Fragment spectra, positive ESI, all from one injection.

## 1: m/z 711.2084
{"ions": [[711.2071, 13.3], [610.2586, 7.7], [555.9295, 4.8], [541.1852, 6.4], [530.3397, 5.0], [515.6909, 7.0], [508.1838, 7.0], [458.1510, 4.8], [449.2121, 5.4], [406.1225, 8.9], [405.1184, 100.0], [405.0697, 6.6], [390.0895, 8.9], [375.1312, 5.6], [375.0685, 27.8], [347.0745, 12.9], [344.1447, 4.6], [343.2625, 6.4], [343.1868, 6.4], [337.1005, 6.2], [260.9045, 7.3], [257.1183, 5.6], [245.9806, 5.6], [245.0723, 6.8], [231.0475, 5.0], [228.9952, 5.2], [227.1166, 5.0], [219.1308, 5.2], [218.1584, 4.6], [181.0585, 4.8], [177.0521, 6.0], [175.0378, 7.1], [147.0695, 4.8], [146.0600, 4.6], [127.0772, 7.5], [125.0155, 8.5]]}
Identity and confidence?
Best ion formula, uncertain: C32H39O18+. This scan alone may not settle the call. Retention time: 3.7 min.
Assigned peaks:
  175.0378 C10H7O3+
  257.1183 C16H17O3+
  343.1868 C21H27O4+
  347.0745 C17H15O8+
  375.0685 C18H15O9+
  375.1312 C16H23O10+
  405.1184 C20H21O9+
  711.2071 C32H39O18+ precursor

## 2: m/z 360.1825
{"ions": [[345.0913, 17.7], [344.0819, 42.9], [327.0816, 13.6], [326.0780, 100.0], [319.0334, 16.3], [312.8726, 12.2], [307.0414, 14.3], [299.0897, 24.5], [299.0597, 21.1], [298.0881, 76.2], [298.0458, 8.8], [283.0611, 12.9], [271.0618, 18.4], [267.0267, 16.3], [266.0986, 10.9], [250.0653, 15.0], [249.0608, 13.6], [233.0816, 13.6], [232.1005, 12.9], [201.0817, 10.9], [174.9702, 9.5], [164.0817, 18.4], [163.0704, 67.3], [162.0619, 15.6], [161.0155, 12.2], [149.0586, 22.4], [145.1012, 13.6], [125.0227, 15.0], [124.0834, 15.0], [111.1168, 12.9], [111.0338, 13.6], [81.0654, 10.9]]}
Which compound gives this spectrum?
Low-mass fragments fit 145.1012 C11H13+, 111.1168 C8H15+. Retention time: 4.0 min.

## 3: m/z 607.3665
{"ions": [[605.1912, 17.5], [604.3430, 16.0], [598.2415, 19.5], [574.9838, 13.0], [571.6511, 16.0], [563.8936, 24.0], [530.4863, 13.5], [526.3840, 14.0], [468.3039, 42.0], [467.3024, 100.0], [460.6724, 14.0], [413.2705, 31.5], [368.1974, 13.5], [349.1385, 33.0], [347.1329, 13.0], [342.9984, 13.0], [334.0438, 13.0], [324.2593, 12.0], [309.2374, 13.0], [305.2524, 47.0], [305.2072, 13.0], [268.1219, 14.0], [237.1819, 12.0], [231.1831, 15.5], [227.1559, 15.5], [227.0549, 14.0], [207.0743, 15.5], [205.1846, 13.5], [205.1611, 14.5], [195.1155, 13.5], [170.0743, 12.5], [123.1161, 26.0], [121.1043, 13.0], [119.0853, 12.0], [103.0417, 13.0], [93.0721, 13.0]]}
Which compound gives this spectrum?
Low-mass fragments fit 119.0853 C9H11+. Retention time: 4.2 min.

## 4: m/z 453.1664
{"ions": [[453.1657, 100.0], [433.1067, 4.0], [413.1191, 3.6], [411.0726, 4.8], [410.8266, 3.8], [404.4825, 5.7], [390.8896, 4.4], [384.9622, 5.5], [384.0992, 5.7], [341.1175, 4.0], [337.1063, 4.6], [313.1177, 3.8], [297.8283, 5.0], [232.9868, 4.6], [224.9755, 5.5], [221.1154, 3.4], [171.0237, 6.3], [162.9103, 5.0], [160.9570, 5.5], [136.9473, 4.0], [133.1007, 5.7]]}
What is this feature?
Best ion formula, uncertain: C24H30KO6+. Another ion of the same compound would help confirm this. Retention time: 6.1 min.

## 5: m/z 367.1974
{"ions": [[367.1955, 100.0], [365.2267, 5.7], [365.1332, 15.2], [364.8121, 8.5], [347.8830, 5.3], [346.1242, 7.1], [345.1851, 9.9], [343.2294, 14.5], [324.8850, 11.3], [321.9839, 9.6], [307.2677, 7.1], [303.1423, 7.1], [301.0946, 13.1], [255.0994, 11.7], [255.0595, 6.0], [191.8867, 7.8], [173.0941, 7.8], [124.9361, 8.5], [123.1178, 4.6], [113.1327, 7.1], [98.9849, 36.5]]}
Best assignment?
Low-mass fragments fit 123.1178 C9H15+, 113.1327 C8H17+. Retention time: 7.8 min.

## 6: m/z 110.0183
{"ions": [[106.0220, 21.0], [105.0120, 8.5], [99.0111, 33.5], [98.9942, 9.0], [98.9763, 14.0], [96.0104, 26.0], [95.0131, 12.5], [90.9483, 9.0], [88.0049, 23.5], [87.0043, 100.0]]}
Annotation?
Probably not a sample metabolite as such: magnesium adduct ion, MgC2H7O2Na+. Retention time: 8.0 min.

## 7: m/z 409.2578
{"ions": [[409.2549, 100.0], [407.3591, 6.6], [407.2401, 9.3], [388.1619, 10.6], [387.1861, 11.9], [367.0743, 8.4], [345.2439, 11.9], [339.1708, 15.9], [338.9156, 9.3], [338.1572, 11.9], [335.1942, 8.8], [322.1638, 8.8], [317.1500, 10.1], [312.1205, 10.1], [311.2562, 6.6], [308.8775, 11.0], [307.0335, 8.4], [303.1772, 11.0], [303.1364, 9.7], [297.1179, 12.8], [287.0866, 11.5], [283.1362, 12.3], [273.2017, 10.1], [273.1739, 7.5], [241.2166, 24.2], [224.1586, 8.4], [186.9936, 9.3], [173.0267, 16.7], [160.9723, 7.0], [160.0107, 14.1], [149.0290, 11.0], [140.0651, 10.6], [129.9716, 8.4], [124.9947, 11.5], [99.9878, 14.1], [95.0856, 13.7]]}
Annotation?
Precursor loses CH2O2 + H2O to 345.2439. Low-mass fragments fit 95.0856 C7H11+. Retention time: 9.0 min.

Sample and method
Organism: Citrus sinensis
Instrument: maXis 4G
Preparation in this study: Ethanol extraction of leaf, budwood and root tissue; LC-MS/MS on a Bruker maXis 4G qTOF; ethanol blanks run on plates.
This injection: material: Leaf; setting: orchard grove; health: Sick; extract: ethanol; strain: Hamlin scion; disease rating: 3; genotype: rootstock Swingle
Dataset: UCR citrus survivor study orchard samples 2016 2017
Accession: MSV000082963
